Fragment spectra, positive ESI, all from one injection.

{"spectrum": "S1", "precMz": 263.2696, "mz": [132.1385, 104.9923, 245.1539, 245.2264], "intensity": [100, 12, 4, 2], "ann": ["C7H18NO+", "", "", ""]}
Interpretation: Ion formula probably C14H35N2O2+. Retention 1273 s.

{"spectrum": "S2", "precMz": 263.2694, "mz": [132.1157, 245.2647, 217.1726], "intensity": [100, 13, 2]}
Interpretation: Ion formula probably C14H35N2O2+. A better scan would help confirm this. Retention 1266 s.

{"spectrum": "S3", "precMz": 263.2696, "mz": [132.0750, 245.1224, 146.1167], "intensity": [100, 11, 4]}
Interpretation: Ion formula probably C14H35N2O2+. A better scan would help confirm this. Much of the strong signal is not assigned to this ion. Retention 1273 s.

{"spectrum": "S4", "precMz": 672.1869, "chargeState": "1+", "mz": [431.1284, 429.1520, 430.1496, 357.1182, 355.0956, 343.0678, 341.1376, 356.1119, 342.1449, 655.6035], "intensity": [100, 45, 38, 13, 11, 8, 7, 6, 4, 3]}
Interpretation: Tentatively Cc1c2c(nn1C)CSCc1cc(n(C)n1)CSc1cc(c3ccccc3c1)OCCCc1c(C(=O)O)n(C)c3c-2c(Cl)ccc13 (C35H34ClN5O3S2, [M+H]+). Retention 1272 s.
Ranked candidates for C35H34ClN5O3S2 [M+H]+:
Cc1c2c(nn1C)CSCc1cc(n(C)n1)CSc1cc(c3ccccc3c1)OCCCc1c(C(=O)O)n(C)c3c-2c(Cl)ccc13: 0.67
something else: 0.33

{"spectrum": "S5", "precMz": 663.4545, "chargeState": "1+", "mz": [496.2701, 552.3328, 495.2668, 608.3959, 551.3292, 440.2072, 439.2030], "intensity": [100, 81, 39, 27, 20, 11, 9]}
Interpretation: Likely Tris(2,4-di-tert-butylphenyl)phosphate, CC(C)(C)c1ccc(OP(=O)(Oc2ccc(C(C)(C)C)cc2C(C)(C)C)Oc2ccc(C(C)(C)C)cc2C(C)(C)C)c(C(C)(C)C)c1 (C42H63O4P, [M+H]+). Retention 1268 s.

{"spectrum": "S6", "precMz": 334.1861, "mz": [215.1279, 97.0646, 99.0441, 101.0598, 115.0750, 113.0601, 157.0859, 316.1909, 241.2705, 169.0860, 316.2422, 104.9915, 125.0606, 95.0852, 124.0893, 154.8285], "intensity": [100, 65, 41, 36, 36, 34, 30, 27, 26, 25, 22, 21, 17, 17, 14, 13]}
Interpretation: Ranked ion formulas (unconfirmed): C15H28NO7+ (score 0.55, explains 65%). Assuming C15H28NO7+: fragment formulas: 215.1279 C11H19O4+, 169.0860 C9H13O3+, 157.0859 C8H13O3+, 125.0606 C7H9O2+, 115.0750 C6H11O2+, 113.0601 C6H9O2+, 101.0598 C5H9O2+, 99.0441 C5H7O2+, 97.0646 C6H9O+, 95.0852 C7H11+. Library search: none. Retention 1260 s.

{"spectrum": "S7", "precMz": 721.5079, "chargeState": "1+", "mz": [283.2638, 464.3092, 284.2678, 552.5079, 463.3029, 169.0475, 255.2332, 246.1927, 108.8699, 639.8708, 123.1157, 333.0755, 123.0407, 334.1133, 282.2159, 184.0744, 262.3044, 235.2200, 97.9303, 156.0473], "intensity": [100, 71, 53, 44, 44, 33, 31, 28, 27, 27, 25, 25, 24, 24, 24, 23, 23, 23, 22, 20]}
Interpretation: Ion formula probably C38H73O12+. A better scan would help confirm this. Retention 1278 s.

{"spectrum": "S8", "precMz": 378.2129, "mz": [99.0440, 97.0646, 101.0599, 115.0758, 141.0910, 360.2983, 113.0595, 123.0800, 121.1030, 310.8391, 179.2097, 142.1015, 234.9209, 96.0774, 256.7435, 231.8051], "intensity": [100, 62, 59, 53, 48, 42, 41, 40, 27, 27, 25, 25, 23, 22, 22, 22], "ann": ["C5H7O2+", "C6H9O+", "C5H9O2+", "C6H11O2+", "C8H13O2+", "", "C6H9O2+", "C8H11O+", "", "", "", "", "", "", "", ""]}
Interpretation: Ion formula probably C17H32NO8+. A better scan would help confirm this. Retention 1259 s.

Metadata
Instrument: LTQ Velos ETD
Method: LC-MS/MS lipidomics positive mode
Run type: blank
Project: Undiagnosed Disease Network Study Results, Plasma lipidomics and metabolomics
